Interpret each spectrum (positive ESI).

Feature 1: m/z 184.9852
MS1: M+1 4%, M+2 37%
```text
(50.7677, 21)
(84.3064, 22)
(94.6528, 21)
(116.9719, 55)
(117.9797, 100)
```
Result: Reads as inorganic or metal-containing ion. This scan alone may not settle the call. Estimated probability 0.78. RT 13.2 min. Collision energy 50.

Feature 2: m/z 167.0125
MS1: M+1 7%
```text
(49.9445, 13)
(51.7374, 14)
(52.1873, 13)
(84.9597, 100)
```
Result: Reads as inorganic or metal-containing ion. This scan alone may not settle the call. Estimated probability 0.78. RT 13.2 min. Collision energy 50.

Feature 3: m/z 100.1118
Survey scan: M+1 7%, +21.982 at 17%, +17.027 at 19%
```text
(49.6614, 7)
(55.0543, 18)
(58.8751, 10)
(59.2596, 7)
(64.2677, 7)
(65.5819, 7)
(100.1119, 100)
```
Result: Composition C6H14N+; not identified further. This scan alone may not settle the call. RT 13.2 min. Collision energy 50.

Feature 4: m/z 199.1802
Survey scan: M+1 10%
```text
(48.0110, 21)
(65.3972, 27)
(74.0965, 100) [C4H12N+]
(189.3701, 25)
```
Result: C11H23N2O+; most likely C11H22N2O as [M+H]+. No structure assigned. This scan alone may not settle the call. Estimated probability 0.79. RT 13.2 min. Collision energy 50.
Chance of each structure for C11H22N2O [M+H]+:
- 3-cyclohexyl-1,1-diethylurea, CCN(CC)C(=O)NC1CCCCC1, p=35%
- not listed, p=65%

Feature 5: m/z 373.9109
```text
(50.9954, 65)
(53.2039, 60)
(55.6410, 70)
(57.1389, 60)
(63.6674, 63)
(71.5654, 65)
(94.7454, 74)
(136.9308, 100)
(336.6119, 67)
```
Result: Reads as inorganic or metal-containing ion. This scan alone may not settle the call. Estimated probability 0.78. RT 13.2 min. Collision energy 50.

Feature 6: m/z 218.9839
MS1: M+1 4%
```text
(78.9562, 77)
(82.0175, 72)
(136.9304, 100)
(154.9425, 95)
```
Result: Reads as inorganic or metal-containing ion. Estimated probability 0.65. RT 13.3 min. Collision energy 50.

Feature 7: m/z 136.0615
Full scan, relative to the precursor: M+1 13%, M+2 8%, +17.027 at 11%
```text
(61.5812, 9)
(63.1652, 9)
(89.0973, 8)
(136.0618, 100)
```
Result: Composition C5H6N5+; not identified further. This scan alone may not settle the call. RT 13.3 min. Collision energy 50.

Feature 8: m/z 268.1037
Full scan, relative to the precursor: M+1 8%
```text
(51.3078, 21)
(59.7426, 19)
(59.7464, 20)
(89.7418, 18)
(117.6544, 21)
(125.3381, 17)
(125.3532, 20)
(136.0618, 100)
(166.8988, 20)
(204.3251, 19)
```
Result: Composition C10H14N5O4+; not identified further. This scan alone may not settle the call. Much of the strong signal is not assigned to this ion. RT 13.3 min. Collision energy 50.

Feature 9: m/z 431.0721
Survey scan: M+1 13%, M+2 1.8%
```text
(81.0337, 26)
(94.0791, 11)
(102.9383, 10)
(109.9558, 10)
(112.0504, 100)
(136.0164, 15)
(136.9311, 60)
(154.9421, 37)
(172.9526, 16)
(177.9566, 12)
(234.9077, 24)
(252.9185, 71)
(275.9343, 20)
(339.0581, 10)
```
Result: Tentative composition C11H21N4O10P2+. RT 13.3 min. Collision energy 50.

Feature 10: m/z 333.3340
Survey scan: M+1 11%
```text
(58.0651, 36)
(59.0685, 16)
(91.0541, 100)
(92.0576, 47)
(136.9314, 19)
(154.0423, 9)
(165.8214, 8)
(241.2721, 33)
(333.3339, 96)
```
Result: [M]+ of C23H42N; probably Benzyl-dimethyl-tetradecylammonium, CCCCCCCCCCCCCC[N+](C)(C)Cc1ccccc1 or a near isomer. Class: Benzene and substituted derivatives. What was isolated is the M+1 isotope of that ion. Estimated probability 0.90. RT 13.3 min. Collision energy 50.

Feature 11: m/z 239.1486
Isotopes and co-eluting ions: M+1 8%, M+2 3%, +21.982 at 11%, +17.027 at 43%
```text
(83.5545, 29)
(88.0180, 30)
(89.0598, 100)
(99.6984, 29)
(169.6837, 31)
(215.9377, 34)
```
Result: Composition C10H23O6+; not identified further. Much of the strong signal is not assigned to this ion. RT 13.3 min. Collision energy 50.

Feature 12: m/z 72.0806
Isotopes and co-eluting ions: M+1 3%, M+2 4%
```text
(44.0494, 14) [C2H6N+]
(55.0543, 23) [C4H7+]
(62.3083, 7)
(72.0807, 100) [C4H10N+ precursor]
```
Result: C4H10N+; most likely C4H9N as [M+H]+. No structure assigned. Estimated probability 0.88. RT 13.3 min. Collision energy 50.
Chance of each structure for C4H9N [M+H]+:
- Pyrrolidine, C1CCNC1, p=18%
- butan-1-imine, CCCC=N, p=3%
- not listed, p=79%

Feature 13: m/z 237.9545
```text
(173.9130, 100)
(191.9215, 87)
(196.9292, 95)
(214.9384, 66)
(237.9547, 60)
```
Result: Reads as inorganic or metal-containing ion. Estimated probability 0.80. RT 13.3 min. Collision energy 50.

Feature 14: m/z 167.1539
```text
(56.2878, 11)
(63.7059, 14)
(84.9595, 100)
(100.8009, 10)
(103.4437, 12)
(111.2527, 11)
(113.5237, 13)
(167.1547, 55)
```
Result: Reads as inorganic or metal-containing ion. This scan alone may not settle the call. Estimated probability 0.78. The spectrum may be mixed. RT 13.3 min. Collision energy 50.

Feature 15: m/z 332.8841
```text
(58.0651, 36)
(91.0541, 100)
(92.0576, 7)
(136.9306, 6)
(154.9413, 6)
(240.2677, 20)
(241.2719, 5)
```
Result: Not annotated. The spectrum may be mixed. RT 13.3 min. Collision energy 50.

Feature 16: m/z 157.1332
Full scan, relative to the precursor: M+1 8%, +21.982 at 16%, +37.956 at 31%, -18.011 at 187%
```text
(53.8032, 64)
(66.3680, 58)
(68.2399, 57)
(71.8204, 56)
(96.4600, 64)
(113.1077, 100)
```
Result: Composition C8H17N2O+; not identified further. This scan alone may not settle the call. Much of the strong signal is not assigned to this ion. RT 13.3 min. Collision energy 50.

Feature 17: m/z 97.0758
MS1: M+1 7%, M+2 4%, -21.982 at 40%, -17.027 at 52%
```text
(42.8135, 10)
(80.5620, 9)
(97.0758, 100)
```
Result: Composition C5H9N2+; not identified further. This scan alone may not settle the call. RT 13.3 min. Collision energy 50.

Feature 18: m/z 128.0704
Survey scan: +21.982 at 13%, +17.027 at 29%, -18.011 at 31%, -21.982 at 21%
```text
(55.0541, 32) [C4H7+]
(61.1780, 27)
(74.1362, 28)
(75.4419, 26)
(82.0654, 78) [C5H8N+]
(128.0710, 100) [C6H10NO2+ precursor]
```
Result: Composition C6H10NO2+; not identified further. Estimated probability 1.00. RT 13.3 min. Collision energy 50.
Chance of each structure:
- O=C(O)C1=NCCCC1 as [M+H]+, p=31%
- Isoguvacine, O=C(O)C1=CCNCC1 as [M+H]+, p=7%
- O=C(O)C1CCC(O)CN1 as [M+H-H2O]+, p=4%
- 4-Methylene-proline, C=C1CNC(C(=O)O)C1 as [M+H]+, p=4%
- not listed, p=54%

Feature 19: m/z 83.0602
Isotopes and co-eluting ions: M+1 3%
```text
(42.0338, 100) [C2H4N+]
(83.0604, 38) [C4H7N2+ precursor]
```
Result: Composition C4H7N2+; not identified further. This scan alone may not settle the call. Estimated probability 0.97. RT 13.3 min. Collision energy 50.

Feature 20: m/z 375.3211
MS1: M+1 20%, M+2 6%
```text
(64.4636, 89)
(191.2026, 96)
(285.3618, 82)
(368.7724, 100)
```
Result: Tentative composition C20H43N2O4+. This scan alone may not settle the call. Much of the strong signal is not assigned to this ion. RT 13.3 min. Collision energy 50.

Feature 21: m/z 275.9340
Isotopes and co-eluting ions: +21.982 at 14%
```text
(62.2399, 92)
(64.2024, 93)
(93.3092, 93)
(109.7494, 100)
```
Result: Reads as inorganic or metal-containing ion. This scan alone may not settle the call. Estimated probability 0.78. RT 13.3 min. Collision energy 50.

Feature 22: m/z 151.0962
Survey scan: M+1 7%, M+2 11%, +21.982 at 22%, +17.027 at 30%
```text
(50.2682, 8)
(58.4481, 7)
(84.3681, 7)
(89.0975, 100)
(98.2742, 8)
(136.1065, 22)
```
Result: Tentative composition C6H15O4+. RT 13.3 min. Collision energy 50.

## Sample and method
Source: Homo sapiens (uninfected)
Mass spectrometer: Thermo Orbitrap Exploris 240
Health: uninfected
Material: red blood cells
Treatment: vehicle (DMSO)
Time: 12 h
Sample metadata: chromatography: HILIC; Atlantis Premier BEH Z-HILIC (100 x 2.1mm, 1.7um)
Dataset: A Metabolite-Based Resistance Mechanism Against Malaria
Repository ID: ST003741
